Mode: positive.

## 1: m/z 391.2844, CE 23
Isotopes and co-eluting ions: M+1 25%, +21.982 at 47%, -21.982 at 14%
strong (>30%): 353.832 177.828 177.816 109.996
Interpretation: Tentative composition C24H39O4+. Much of the strong signal is not assigned to this ion. RT 1.0 min.

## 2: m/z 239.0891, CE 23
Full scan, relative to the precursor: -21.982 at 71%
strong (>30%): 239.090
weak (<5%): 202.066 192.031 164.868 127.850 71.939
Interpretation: Tentative composition C10H16NaO5+. This ion alone may not settle the call. RT 1.7 min.

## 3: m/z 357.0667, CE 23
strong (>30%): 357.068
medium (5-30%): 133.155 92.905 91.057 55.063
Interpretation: Tentative composition C19H14N2NaO2S+. The spectrum may be mixed. RT 0.6 min.

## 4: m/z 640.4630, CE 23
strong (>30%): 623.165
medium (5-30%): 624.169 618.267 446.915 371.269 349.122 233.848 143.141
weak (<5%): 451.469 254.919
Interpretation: Tentative composition C32H66NO11+. This ion alone may not settle the call. Much of the strong signal is not assigned to this ion. The spectrum may be mixed. RT 2.2 min.

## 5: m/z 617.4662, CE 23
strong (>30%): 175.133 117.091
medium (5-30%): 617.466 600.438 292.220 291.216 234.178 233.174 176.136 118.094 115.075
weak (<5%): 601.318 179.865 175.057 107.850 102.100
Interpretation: [M+NH4]+ of C30H62O11; probably PPG (10), CC(O)COC(C)COC(C)COC(C)COC(C)COC(C)COC(C)COC(C)COC(C)COC(C)CO or a near isomer. Class: Organooxygen compounds. What was isolated is the M+1 isotope of that ion. Confidence 0.76. RT 2.4 min.

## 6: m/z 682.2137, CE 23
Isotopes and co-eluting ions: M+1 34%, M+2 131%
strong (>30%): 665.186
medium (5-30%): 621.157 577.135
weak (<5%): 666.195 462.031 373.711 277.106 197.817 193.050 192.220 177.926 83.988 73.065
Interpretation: Mass differences fit NH3 to 665.186. RT 2.2 min.

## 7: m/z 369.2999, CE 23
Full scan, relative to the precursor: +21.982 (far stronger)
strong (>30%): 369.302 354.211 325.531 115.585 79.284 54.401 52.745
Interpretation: Tentative composition C22H41O4+. This scan alone may not settle the call. Much of the strong signal is not assigned to this ion. RT 0.4 min.

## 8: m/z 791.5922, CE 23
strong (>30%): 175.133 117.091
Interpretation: [M+NH4]+ of C39H80O14; best candidate, uncertain: CC(O)COC(C)COC(C)COC(C)COC(C)COC(C)COC(C)COC(C)COC(C)COC(C)COC(C)COC(C)COC(C)CO. What was isolated is the M+1 isotope of that ion. Confidence 0.67. The spectrum may be mixed. RT 3.2 min.

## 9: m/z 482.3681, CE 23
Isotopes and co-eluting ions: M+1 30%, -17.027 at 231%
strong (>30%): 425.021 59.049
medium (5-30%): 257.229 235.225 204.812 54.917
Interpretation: Tentative composition C24H52NO8+. This ion alone may not settle the call. RT 1.8 min.

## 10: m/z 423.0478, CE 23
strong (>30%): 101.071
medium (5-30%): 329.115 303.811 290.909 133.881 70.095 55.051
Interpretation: Tentative composition C20H16KO8+. This ion alone may not settle the call. RT 2.3 min.

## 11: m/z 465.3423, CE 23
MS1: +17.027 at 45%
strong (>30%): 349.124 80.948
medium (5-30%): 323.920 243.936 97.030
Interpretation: The ion is C24H49O8+. This ion alone may not settle the call. Much of the strong signal is not assigned to this ion. RT 2.0 min.

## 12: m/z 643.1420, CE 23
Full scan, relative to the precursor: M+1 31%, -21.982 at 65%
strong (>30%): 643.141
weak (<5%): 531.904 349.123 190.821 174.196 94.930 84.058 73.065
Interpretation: Unknown. RT 2.0 min.

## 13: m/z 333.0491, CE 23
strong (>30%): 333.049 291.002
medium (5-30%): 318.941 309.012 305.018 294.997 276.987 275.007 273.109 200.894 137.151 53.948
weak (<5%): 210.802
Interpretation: Mass differences fit C2H4 to 305.018, C3H6 to 291.002, C4H8 to 276.987. RT 1.9 min.

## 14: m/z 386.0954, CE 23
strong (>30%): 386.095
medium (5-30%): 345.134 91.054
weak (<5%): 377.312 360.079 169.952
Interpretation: Tentative composition C20H17O8+. What was isolated is the M+1 isotope of that ion. The spectrum may be mixed. RT 3.1 min.

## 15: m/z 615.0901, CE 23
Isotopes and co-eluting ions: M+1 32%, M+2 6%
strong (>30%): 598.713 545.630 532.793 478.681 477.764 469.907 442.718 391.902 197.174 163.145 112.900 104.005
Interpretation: Tentative composition C30H24KO12+. This ion alone may not settle the call. Much of the strong signal is not assigned to this ion. RT 3.1 min.

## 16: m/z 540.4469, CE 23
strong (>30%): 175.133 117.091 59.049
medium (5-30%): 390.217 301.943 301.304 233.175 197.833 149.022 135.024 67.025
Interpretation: Tentative composition C28H62NO8+. The call may need more than this one scan. Confidence 0.77. The spectrum may be mixed. RT 2.0 min.
Fragment ions: 59.049: C3H7O+; 117.091: C6H13O2+; 175.133: C9H19O3+; 233.175: C12H25O4+

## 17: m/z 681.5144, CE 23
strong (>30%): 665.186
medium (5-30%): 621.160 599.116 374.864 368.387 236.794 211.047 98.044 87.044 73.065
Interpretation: Unknown. The spectrum may be mixed. RT 2.5 min.

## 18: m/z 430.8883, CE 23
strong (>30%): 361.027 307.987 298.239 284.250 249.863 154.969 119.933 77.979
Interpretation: Likely inorganic or metal-containing ion. Confidence 0.65. RT 1.1 min.

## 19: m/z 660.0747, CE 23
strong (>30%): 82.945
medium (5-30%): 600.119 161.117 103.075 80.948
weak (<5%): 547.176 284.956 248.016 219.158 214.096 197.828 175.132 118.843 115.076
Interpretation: No confident match or formula. RT 2.4 min.

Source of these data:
Organism: Homo sapiens
Instrument: Thermo Orbitrap Exploris 240
Study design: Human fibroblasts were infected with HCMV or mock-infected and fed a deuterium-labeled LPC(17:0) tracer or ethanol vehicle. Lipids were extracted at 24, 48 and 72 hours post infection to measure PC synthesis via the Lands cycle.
Strain: HFF-hTERT fibroblasts
Treatment: HCMV infection (TB40/E-GFP)
Material: cultured fibroblast cells
Time: 48 hours post infection
Run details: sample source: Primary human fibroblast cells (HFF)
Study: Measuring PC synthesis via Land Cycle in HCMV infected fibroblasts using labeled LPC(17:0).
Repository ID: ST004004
